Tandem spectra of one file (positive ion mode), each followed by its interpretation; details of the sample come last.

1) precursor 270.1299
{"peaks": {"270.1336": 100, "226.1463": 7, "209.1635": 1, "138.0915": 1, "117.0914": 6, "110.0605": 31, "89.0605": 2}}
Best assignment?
Formula candidates: C13H20NO5+, score 0.73. Top candidate: [M+H]+ of C13H19NO5. Under C13H20NO5+: assigned ions: 226.1463 C12H20NO3+, 138.0915 C8H12NO+, 117.0914 C6H13O2+, 110.0605 C6H8NO+, 89.0605 C4H9O2+. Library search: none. Observed at 190 s.

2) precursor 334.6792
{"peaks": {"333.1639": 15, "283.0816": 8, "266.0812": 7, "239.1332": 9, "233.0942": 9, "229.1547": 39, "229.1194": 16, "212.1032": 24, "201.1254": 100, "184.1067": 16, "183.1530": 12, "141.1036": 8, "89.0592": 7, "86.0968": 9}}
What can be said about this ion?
Small ions: 89.0592 C4H9O2+, 86.0968 C5H12N+. Formula: undetermined. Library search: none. Observed at 183 s.

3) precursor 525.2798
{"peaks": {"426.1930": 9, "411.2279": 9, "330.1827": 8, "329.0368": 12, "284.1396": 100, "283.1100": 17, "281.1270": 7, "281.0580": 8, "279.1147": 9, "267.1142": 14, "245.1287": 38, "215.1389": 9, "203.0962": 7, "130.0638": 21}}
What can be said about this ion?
[M+Na]+ of C22H46O12; best candidate, uncertain: undecaethylene glycol, OCCOCCOCCOCCOCCOCCOCCOCCOCCOCCOCCO. This ion alone may not settle the call. Confidence 0.61. Observed at 179 s.

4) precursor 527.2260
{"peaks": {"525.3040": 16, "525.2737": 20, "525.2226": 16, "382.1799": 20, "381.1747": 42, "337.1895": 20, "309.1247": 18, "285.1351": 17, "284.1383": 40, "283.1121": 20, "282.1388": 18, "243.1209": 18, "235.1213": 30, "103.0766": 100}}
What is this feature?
Mass differences fit C6H10O4 to 381.1747. Formula: undetermined. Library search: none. Observed at 189 s.

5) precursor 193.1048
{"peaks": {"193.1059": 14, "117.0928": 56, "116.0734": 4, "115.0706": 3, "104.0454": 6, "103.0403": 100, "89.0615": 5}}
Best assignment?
Ion formula probably C8H17O5+. This ion alone may not settle the call. Confidence 0.67. Observed at 178 s.
Assigned peaks: 89.0615 C4H9O2+; 103.0403 C4H7O3+ (C4H10O2 lost); 117.0928 C6H13O2+ (C2H4O3 lost); 193.1059 C8H17O5+ (precursor)

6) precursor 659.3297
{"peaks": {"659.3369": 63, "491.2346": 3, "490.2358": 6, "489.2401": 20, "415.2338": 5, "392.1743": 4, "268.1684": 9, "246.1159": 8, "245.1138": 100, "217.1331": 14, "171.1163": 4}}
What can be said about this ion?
Likely CC(NC(=O)C(N)C(C)C)C(=O)N1CCCC1C(=O)NC(Cc1ccccc1)C(=O)N1CCCC1C(=O)NC(CCC(=O)O)C(=O)O or a close isomer (C32H46N6O9, [M+H]+). Class: Carboxylic acids and derivatives. Confidence 0.77. Observed at 178 s.
Assigned peaks: 217.1331 C13H17N2O+; 659.3369 C32H47N6O9+ (precursor)
Chance of each structure for C32H46N6O9 [M+H]+: 0.77 CC(NC(=O)C(N)C(C)C)C(=O)N1CCCC1C(=O)NC(Cc1ccccc1)C(=O)N1CCCC1C(=O)NC(CCC(=O)O)C(=O)O; 0.23 none of these

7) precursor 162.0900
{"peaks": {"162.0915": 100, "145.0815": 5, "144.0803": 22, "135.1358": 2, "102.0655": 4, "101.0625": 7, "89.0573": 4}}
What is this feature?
[M+H]+ of C10H11NO; best candidate, uncertain: Indole-3-ethanol, OCCc1c[nH]c2ccccc12. Confidence 0.52. Observed at 192 s.
Assigned peaks: 144.0803 C10H10N+ (H2O lost); 162.0915 C10H12NO+ (precursor)
Chance of each structure for C10H11NO [M+H]+: 0.52 Indole-3-ethanol, OCCc1c[nH]c2ccccc12; 0.48 none of these

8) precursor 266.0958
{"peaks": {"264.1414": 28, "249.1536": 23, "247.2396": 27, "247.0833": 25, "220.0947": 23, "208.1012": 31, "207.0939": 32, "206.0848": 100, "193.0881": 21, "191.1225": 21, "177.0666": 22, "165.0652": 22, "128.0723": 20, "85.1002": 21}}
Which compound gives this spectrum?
Mass differences fit CH2O2 to 220.0947. Small ions: 128.0723 C6H10NO2+, 85.1002 C6H13+. Formula: undetermined. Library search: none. Observed at 191 s.

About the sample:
MS platform: maXis
Preparation in this study: Mouse samples and SA113 culture extracts (EtOAc/CHCl3 or MeOH) analysed by LC-MS on a maXis qTOF instrument.
Run type: medium control
Extract: ethyl acetate/chloroform
Strain: SA113
Title: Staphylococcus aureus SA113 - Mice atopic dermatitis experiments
